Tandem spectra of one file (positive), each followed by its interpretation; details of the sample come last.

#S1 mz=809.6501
> 59.0613[100] = C2H7N2+
> 67.0552[7] = C5H7+
> 69.0707[6] = C5H9+
> 74.0973[9] = C4H12N+
> 81.0707[14] = C6H9+
> 86.0973[29] = C5H12N+
> 88.1129[17] = C5H14N+
> 95.0863[11] = C7H11+
> 97.1018[5] = C7H13+
> 109.1018[6] = C8H13+
> 125.0004[7]
> 146.9821[19] = C2H5NaO4P+
> 147.1173[5] = C11H15+
> 161.1332[5] = C12H17+
> 184.0738[71]
> 264.2693[9]
> 367.3374[13]
> 369.3523[14]
> 626.5864[20]
> 627.5874[8]
> 750.5842[10] = C42H82NNaO6P+ (loss of C3H9N)
> 809.6536[29] = C45H91N2NaO6P+ precursor
Which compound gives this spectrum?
A weak lead: SM 40:1;O2, C45H91N2O6P, [M+Na]+. Estimated probability 0.57. Retention time: 659 s.

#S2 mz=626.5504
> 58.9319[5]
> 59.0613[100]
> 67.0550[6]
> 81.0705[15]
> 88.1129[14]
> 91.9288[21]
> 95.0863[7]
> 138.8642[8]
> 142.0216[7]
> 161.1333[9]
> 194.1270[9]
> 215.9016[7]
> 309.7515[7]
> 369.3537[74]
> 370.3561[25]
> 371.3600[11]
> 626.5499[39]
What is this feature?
Low-mass fragments fit 161.1333 C12H17+, 95.0863 C7H11+, 88.1129 C5H14N+, 81.0705 C6H9+, 67.0550 C5H7+, 59.0613 C2H7N2+. Formula: undetermined. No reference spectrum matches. Retention time: 659 s.

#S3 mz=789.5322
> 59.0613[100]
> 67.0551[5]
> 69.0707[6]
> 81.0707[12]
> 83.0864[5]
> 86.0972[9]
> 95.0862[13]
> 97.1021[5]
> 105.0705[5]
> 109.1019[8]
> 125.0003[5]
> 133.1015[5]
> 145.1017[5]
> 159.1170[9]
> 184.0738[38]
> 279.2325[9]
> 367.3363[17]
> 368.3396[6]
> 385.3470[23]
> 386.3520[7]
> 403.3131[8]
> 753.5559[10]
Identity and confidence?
Mass differences fit HCl to 753.5559. Low-mass fragments fit 159.1170 C12H15+, 133.1015 C10H13+, 109.1019 C8H13+, 105.0705 C8H9+, 95.0862 C7H11+, 86.0972 C5H12N+, 81.0707 C6H9+, 69.0707 C5H9+, 59.0613 C2H7N2+. Formula: undetermined. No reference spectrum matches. Retention time: 692 s.

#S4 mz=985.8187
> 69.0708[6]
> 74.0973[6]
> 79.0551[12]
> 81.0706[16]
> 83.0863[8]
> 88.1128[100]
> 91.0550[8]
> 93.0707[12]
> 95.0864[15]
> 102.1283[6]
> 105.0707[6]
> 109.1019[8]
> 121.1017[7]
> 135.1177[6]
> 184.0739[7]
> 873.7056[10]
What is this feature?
Low-mass fragments fit 135.1177 C10H15+, 121.1017 C9H13+, 109.1019 C8H13+, 105.0707 C8H9+, 102.1283 C6H16N+, 95.0864 C7H11+, 93.0707 C7H9+, 91.0550 C7H7+, 88.1128 C5H14N+, 83.0863 C6H11+, 81.0706 C6H9+, 79.0551 C6H7+, 74.0973 C4H12N+, 69.0708 C5H9+. Formula: undetermined. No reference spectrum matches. Retention time: 672 s.

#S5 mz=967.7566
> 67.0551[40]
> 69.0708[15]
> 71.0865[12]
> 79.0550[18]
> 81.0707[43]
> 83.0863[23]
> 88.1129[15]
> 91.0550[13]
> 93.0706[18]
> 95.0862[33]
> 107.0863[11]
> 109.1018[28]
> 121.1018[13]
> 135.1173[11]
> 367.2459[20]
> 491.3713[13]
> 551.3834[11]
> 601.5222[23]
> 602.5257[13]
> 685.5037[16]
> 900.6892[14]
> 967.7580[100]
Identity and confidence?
Low-mass fragments fit 135.1173 C10H15+, 121.1018 C9H13+, 109.1018 C8H13+, 107.0863 C8H11+, 95.0862 C7H11+, 93.0706 C7H9+, 91.0550 C7H7+, 88.1129 C5H14N+, 83.0863 C6H11+, 81.0707 C6H9+, 79.0550 C6H7+, 71.0865 C5H11+, 69.0708 C5H9+, 67.0551 C5H7+. Commonly read as 91.0550 (benzyl or tropylium), though other structures fit. Formula: undetermined. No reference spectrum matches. Retention time: 671 s.

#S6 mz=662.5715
> 57.0709[25] = C4H9+
> 67.0552[22] = C5H7+
> 69.0708[20] = C5H9+
> 71.0864[22] = C5H11+
> 81.0707[49] = C6H9+
> 91.0550[21] = C7H7+
> 93.0706[22] = C7H9+
> 95.0863[37] = C7H11+
> 109.1018[25] = C8H13+
> 119.0859[22] = C9H11+
> 133.1014[20] = C10H13+
> 135.1173[19] = C10H15+
> 147.1171[33] = C11H15+
> 161.1331[23] = C12H17+
> 203.1798[26] = C15H23+
> 269.2263[22] = C20H29+
> 287.2375[23] = C20H31O+
> 341.3055[100] = C21H41O3+
> 342.3086[19]
> 361.2740[20] = C23H37O3+
> 369.3521[93] = C27H45+
> 495.2678[34]
Best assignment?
Likely formula C41H72O5 ([M+NH4]+, ion C41H76NO5+). Estimated probability 1.00. Retention time: 657 s.

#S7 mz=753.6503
> 59.0613[100] = C2H7N2+
> 74.0972[10] = C4H12N+
> 81.0708[5] = C6H9+
> 95.0863[4] = C7H11+
> 147.1170[5] = C11H15+
> 369.3520[19]
> 370.3545[5]
> 717.5787[4]
Which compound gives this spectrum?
Ion formula probably C48H85N2O4+. This ion alone may not settle the call. Estimated probability 0.57. Retention time: 699 s.

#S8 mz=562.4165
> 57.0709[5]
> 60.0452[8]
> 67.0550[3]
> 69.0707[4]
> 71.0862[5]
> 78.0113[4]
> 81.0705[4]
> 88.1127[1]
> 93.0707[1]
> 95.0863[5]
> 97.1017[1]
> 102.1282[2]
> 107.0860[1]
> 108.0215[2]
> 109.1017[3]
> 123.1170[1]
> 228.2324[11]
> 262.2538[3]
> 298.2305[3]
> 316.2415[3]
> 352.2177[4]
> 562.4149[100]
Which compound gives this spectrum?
Low-mass fragments fit 123.1170 C9H15+, 109.1017 C8H13+, 107.0860 C8H11+, 102.1282 C6H16N+, 97.1017 C7H13+, 95.0863 C7H11+, 93.0707 C7H9+, 88.1127 C5H14N+, 81.0705 C6H9+, 71.0862 C5H11+, 69.0707 C5H9+, 67.0550 C5H7+, 60.0452 C2H6NO+, 57.0709 C4H9+. Formula: undetermined. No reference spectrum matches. Retention time: 652 s.

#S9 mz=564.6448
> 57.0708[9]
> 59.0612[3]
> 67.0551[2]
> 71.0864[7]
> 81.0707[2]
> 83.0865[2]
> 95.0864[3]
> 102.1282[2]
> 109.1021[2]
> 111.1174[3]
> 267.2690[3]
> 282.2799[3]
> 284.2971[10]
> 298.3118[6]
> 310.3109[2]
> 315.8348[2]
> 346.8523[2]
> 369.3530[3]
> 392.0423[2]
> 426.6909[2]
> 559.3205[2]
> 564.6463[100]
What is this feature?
Ion formula probably C39H82N+. Retention time: 673 s.

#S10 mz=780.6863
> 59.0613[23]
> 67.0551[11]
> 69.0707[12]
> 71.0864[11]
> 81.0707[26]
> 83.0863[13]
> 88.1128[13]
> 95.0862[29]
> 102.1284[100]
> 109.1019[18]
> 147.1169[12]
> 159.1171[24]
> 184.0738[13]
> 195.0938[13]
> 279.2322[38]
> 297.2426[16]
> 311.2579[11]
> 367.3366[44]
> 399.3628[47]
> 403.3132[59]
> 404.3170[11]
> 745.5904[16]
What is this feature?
Low-mass fragments fit 159.1171 C12H15+, 109.1019 C8H13+, 102.1284 C6H16N+, 95.0862 C7H11+, 88.1128 C5H14N+, 83.0863 C6H11+, 81.0707 C6H9+, 71.0864 C5H11+, 69.0707 C5H9+, 67.0551 C5H7+, 59.0613 C2H7N2+. Formula: undetermined. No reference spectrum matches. Retention time: 691 s.

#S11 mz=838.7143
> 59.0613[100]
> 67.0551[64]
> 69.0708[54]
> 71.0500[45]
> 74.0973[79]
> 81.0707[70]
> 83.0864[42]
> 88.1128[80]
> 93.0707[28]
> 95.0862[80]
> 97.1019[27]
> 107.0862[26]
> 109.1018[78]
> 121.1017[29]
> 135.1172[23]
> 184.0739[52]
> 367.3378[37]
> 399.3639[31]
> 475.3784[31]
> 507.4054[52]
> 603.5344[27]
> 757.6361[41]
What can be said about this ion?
Low-mass fragments fit 135.1172 C10H15+, 121.1017 C9H13+, 109.1018 C8H13+, 107.0862 C8H11+, 97.1019 C7H13+, 95.0862 C7H11+, 93.0707 C7H9+, 88.1128 C5H14N+, 83.0864 C6H11+, 81.0707 C6H9+, 74.0973 C4H12N+, 71.0500 C4H7O+, 69.0708 C5H9+, 67.0551 C5H7+, 59.0613 C2H7N2+. Formula: undetermined. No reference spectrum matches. Retention time: 694 s.

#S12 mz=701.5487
> 67.0552[5] = C5H7+
> 69.0708[4] = C5H9+
> 74.0974[5]
> 81.0708[13] = C6H9+
> 83.0866[4] = C6H11+
> 88.1130[6]
> 93.0708[4] = C7H9+
> 95.0862[14] = C7H11+
> 105.0707[4] = C8H9+
> 109.1018[9] = C8H13+
> 119.0864[4] = C9H11+
> 123.1171[5] = C9H15+
> 133.1019[4] = C10H13+
> 135.1171[5] = C10H15+
> 147.1170[7] = C11H15+
> 161.1327[7] = C12H17+
> 279.2336[4] = C18H31O2+
> 333.2042[80] = C18H30NaO4+
> 334.2088[9]
> 369.3521[13]
> 370.3562[9]
> 701.5488[100] = C45H74NaO4+ precursor
What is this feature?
Likely formula C45H74O4 ([M+Na]+, ion C45H74NaO4+). This ion alone may not settle the call. Estimated probability 0.80. Retention time: 691 s.

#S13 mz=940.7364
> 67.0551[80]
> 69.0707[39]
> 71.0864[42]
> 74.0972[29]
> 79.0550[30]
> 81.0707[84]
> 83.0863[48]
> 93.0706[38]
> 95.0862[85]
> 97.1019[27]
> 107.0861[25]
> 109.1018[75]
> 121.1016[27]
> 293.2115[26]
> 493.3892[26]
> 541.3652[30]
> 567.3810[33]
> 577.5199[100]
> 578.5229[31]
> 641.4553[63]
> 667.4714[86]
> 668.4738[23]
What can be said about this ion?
Low-mass fragments fit 121.1016 C9H13+, 109.1018 C8H13+, 107.0861 C8H11+, 97.1019 C7H13+, 95.0862 C7H11+, 93.0706 C7H9+, 83.0863 C6H11+, 81.0707 C6H9+, 79.0550 C6H7+, 74.0972 C4H12N+, 71.0864 C5H11+, 69.0707 C5H9+, 67.0551 C5H7+. Formula: undetermined. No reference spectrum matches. Retention time: 689 s.

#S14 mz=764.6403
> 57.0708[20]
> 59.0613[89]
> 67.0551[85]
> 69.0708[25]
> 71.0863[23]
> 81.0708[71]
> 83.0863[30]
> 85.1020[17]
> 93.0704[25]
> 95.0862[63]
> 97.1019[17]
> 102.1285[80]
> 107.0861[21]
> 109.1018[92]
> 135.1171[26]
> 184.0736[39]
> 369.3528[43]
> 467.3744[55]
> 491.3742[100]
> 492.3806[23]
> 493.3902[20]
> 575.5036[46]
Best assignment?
Low-mass fragments fit 135.1171 C10H15+, 109.1018 C8H13+, 107.0861 C8H11+, 102.1285 C6H16N+, 97.1019 C7H13+, 95.0862 C7H11+, 93.0704 C7H9+, 85.1020 C6H13+, 83.0863 C6H11+, 81.0708 C6H9+, 71.0863 C5H11+, 69.0708 C5H9+, 67.0551 C5H7+, 59.0613 C2H7N2+, 57.0708 C4H9+. Formula: undetermined. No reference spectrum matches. Retention time: 655 s.

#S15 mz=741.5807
> 59.0613[70]
> 81.0708[8] = C6H9+
> 83.0862[4] = C6H11+
> 95.0861[9] = C7H11+
> 107.0863[3] = C8H11+
> 109.1020[6] = C8H13+
> 121.1020[4] = C9H13+
> 133.1017[4] = C10H13+
> 135.1171[5] = C10H15+
> 147.1172[9] = C11H15+
> 149.1335[3] = C11H17+
> 161.1329[8] = C12H17+
> 191.0685[8] = C9H12NaO3+
> 323.1982[5] = C20H28NaO2+
> 341.2094[8] = C20H30NaO3+
> 355.2248[13] = C21H32NaO3+
> 367.3360[6]
> 369.3523[32]
> 370.3545[6]
> 373.2357[24] = C21H34NaO4+
> 374.2409[3]
> 741.5806[100] = C48H78NaO4+ precursor
Annotation?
Ion formula probably C48H78NaO4+. This ion alone may not settle the call. Estimated probability 0.72. Retention time: 675 s.

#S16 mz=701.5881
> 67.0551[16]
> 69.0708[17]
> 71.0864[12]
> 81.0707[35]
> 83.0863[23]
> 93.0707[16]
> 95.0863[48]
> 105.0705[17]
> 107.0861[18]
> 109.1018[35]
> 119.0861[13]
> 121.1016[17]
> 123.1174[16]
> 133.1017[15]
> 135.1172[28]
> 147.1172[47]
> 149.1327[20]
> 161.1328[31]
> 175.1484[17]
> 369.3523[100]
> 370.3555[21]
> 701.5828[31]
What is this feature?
Low-mass fragments fit 161.1328 C12H17+, 149.1327 C11H17+, 147.1172 C11H15+, 135.1172 C10H15+, 133.1017 C10H13+, 123.1174 C9H15+, 121.1016 C9H13+, 119.0861 C9H11+, 109.1018 C8H13+, 107.0861 C8H11+, 105.0705 C8H9+, 95.0863 C7H11+, 93.0707 C7H9+, 83.0863 C6H11+, 81.0707 C6H9+, 71.0864 C5H11+, 69.0708 C5H9+, 67.0551 C5H7+. Ranked ion formulas (unconfirmed): C48H77O3+ 0.29; C41H81O8+ 0.19. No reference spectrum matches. Retention time: 674 s.

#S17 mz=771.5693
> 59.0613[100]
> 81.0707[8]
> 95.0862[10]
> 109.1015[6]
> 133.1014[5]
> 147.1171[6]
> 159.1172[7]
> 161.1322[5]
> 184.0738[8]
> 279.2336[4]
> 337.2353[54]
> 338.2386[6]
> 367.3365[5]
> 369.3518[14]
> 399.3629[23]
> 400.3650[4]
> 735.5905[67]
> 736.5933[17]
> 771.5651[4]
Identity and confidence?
Low-mass fragments fit 159.1172 C12H15+, 147.1171 C11H15+, 109.1015 C8H13+, 95.0862 C7H11+, 81.0707 C6H9+, 59.0613 C2H7N2+. Formula: undetermined. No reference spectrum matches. Retention time: 649 s.

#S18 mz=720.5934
> 59.0613[100]
> 67.0551[9] = C5H7+
> 69.0707[8] = C5H9+
> 71.0864[12] = C5H11+
> 81.0706[18] = C6H9+
> 83.0862[8] = C6H11+
> 88.1129[9] = C5H14N+
> 95.0861[23] = C7H11+
> 105.0705[9] = C8H9+
> 107.0860[10] = C8H11+
> 109.1017[19] = C8H13+
> 119.0861[8] = C9H11+
> 121.1016[11] = C9H13+
> 133.1015[8] = C10H13+
> 135.1173[18] = C10H15+
> 147.1170[28] = C11H15+
> 149.1329[8] = C11H17+
> 161.1328[24] = C12H17+
> 175.1483[11] = C13H19+
> 317.2118[20]
> 369.3521[88]
> 370.3551[20]
What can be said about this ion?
Ion formula probably C45H79NNaO4+. This ion alone may not settle the call. Estimated probability 0.79. Retention time: 646 s.

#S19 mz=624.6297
> 67.0551[15] = C5H7+
> 69.0707[15] = C5H9+
> 81.0706[40] = C6H9+
> 83.0863[18] = C6H11+
> 95.0862[41] = C7H11+
> 97.1017[13] = C7H13+
> 109.1017[33] = C8H13+
> 119.0858[13] = C9H11+
> 123.1173[13] = C9H15+
> 135.1172[30] = C10H15+
> 147.1170[41] = C11H15+
> 149.1329[17] = C11H17+
> 161.1326[32] = C12H17+
> 175.1482[17] = C13H19+
> 266.2848[14] = C18H36N+
> 284.2951[23] = C18H38NO+
> 340.3582[15] = C22H46NO+
> 369.3520[100]
> 370.3551[68]
> 606.6188[44] = C40H80NO2+ (loss of H2O)
> 607.6227[13]
> 624.6278[23] = C40H82NO3+ precursor
What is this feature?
Composition C40H82NO3+; not identified further. This scan alone may not settle the call. Estimated probability 0.98. Retention time: 696 s.

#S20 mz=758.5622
> 59.0613[100]
> 67.0552[8] = C5H7+
> 69.0708[15] = C5H9+
> 81.0707[20] = C6H9+
> 83.0863[11] = C6H11+
> 95.0863[23] = C7H11+
> 97.1019[9] = C7H13+
> 105.0704[11] = C8H9+
> 107.0862[9] = C8H11+
> 109.1018[13] = C8H13+
> 121.1019[9] = C9H13+
> 123.1173[8] = C9H15+
> 133.1017[10] = C10H13+
> 147.1172[10] = C11H15+
> 159.1173[17] = C12H15+
> 161.1329[10] = C12H17+
> 184.0738[62]
> 367.3367[46] = C27H43+
> 368.3405[16]
> 369.3521[16] = C27H45+
> 399.3633[31] = C28H47O+
> 403.3136[33]
What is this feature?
Ion formula probably C42H81NO8P+. Estimated probability 0.89. Retention time: 702 s.

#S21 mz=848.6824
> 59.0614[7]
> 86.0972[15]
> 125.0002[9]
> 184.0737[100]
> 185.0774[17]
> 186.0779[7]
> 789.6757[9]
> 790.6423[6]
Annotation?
Low-mass fragments fit 86.0972 C5H12N+, 59.0614 C2H7N2+. Formula: undetermined. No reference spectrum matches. Retention time: 655 s.

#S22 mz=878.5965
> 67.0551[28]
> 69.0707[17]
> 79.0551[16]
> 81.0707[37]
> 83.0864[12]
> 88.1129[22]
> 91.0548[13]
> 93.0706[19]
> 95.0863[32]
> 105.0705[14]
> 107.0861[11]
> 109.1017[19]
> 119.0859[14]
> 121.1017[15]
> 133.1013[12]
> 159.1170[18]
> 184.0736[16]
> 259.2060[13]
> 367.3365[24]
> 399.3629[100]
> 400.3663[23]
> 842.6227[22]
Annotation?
Mass differences fit HCl to 842.6227. Low-mass fragments fit 159.1170 C12H15+, 133.1013 C10H13+, 121.1017 C9H13+, 119.0859 C9H11+, 109.1017 C8H13+, 107.0861 C8H11+, 105.0705 C8H9+, 95.0863 C7H11+, 93.0706 C7H9+, 91.0548 C7H7+, 88.1129 C5H14N+, 83.0864 C6H11+, 81.0707 C6H9+, 79.0551 C6H7+, 69.0707 C5H9+, 67.0551 C5H7+. Formula: undetermined. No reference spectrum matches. Retention time: 693 s.

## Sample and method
Species: Homo sapiens
Extract: chloroform/methanol (2:1)
Material: plasma
Dataset: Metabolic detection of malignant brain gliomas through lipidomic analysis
